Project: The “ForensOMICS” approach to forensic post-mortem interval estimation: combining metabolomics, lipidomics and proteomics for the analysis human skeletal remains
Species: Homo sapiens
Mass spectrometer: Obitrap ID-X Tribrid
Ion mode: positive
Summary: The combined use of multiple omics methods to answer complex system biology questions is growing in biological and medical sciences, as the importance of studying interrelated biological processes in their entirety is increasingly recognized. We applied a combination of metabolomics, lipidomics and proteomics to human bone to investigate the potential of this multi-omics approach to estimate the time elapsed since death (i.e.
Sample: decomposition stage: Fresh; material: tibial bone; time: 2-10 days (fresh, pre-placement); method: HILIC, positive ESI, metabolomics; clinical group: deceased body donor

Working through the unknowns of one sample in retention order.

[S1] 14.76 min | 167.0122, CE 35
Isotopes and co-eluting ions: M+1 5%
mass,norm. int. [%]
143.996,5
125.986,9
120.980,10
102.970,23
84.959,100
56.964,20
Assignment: Reads as inorganic or metal-containing ion. Confidence 0.80.

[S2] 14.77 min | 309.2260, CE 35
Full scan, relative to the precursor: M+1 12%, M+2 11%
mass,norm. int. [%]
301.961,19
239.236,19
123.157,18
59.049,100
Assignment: Tentatively PPG (5), CC(O)COC(C)COC(C)COC(C)COC(C)CO (C15H32O6, [M+H]+). Confidence 0.57.
Structure candidates for C15H32O6 [M+H]+, most likely first: PPG (5), CC(O)COC(C)COC(C)COC(C)COC(C)CO 57%; other 43%
Assigned peaks: 59.049 = C3H7O+

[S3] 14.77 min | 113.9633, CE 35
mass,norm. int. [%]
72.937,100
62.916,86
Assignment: Reads as iron adduct ion (FeC2H4NO+). This scan alone may not settle the call. Confidence 0.95. The spectrum may be mixed.

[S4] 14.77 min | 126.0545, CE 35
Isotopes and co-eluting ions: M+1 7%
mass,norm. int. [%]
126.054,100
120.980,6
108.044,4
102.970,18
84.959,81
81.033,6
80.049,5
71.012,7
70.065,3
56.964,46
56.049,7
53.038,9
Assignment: Composition C6H8NO2+; not identified further. Some main peaks are unassigned, so the spectrum may be mixed.

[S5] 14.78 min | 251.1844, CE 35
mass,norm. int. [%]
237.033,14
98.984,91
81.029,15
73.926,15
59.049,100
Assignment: Ion formula probably C12H27O5+. Some main peaks are unassigned, so the spectrum may be mixed. The spectrum may be mixed.

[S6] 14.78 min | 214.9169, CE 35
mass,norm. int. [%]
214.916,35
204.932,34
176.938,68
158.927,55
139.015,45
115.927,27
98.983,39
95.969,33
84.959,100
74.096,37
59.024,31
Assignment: Reads as inorganic or metal-containing ion. Confidence 0.80.

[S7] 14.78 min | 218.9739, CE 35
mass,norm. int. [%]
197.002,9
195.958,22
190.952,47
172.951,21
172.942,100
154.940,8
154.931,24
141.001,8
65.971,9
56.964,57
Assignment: Reads as inorganic or metal-containing ion. Confidence 0.80.

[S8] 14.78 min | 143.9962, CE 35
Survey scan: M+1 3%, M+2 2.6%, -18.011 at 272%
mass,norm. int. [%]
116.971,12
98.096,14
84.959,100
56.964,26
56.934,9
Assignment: Reads as inorganic or metal-containing ion. Confidence 0.65.

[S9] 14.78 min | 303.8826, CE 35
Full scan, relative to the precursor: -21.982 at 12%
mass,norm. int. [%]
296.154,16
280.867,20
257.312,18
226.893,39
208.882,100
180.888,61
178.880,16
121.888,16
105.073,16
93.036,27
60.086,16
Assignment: Reads as inorganic or metal-containing ion. Confidence 0.80.

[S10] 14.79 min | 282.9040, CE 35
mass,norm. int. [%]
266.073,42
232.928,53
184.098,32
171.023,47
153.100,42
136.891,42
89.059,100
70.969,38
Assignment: Reads as inorganic or metal-containing ion. This scan alone may not settle the call. Confidence 0.78.

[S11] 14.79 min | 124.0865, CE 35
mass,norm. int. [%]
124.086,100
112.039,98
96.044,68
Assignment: Ion formula probably C6H10N3+. The spectrum may be mixed.

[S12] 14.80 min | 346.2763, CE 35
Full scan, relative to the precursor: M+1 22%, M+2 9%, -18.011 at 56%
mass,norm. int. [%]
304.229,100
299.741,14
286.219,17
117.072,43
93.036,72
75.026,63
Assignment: Neutral losses: C3H6 to 304.229. Tentative formulas, best first: C19H40NO2S+ (91% of fragment height). The first would be C19H39NO2S as [M+H]+. Under C19H40NO2S+: peaks explained: 304.229 C16H34NO2S+, 286.219 C16H32NOS+, 117.072 C6H13S+, 93.036 C3H9OS+, 75.026 C3H7S+.

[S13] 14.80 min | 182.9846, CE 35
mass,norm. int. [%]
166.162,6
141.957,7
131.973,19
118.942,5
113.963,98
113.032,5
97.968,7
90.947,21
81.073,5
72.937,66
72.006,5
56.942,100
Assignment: Reads as inorganic or metal-containing ion. Confidence 0.80.

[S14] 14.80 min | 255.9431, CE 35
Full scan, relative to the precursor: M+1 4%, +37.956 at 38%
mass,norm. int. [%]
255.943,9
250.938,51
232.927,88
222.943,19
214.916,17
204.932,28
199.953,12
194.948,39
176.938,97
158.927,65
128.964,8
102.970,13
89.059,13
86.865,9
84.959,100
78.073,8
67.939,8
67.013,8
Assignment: Reads as inorganic or metal-containing ion. Confidence 0.80.

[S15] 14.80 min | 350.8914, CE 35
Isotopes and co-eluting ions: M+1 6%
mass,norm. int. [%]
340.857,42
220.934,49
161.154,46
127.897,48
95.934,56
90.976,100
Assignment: Reads as inorganic or metal-containing ion. Confidence 0.65.

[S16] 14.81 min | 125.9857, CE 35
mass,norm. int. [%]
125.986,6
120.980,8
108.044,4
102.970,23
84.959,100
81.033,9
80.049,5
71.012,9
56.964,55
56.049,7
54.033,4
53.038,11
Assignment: Reads as calcium adduct ion (CaC3H4NO2+). Confidence 0.65. The spectrum may be mixed.
